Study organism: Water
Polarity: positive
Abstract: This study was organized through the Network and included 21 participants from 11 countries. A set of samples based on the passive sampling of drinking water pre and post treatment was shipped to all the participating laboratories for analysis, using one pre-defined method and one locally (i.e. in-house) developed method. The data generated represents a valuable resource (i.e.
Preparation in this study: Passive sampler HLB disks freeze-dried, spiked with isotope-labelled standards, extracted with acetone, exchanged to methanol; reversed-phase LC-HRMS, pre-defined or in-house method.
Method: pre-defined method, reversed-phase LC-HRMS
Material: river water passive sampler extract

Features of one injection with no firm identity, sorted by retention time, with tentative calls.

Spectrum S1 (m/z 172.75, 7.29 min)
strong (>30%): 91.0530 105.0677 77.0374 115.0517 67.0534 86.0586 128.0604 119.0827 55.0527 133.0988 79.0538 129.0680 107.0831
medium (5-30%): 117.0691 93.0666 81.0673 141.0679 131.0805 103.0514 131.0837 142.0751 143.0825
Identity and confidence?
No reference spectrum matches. No formula scored well.

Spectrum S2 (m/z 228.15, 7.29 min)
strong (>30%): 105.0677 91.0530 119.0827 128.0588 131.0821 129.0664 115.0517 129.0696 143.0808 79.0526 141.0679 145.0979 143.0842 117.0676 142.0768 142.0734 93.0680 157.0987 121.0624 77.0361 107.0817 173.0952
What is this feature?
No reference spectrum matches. No formula scored well. Small ions: 129.0696 C10H9+, 107.0817 C3H11N2O2+.

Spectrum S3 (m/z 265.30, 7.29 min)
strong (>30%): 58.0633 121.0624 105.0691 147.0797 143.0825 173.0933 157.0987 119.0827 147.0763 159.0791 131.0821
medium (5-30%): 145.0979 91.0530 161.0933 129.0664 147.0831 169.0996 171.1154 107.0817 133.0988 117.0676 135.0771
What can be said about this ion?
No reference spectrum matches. No formula scored well.
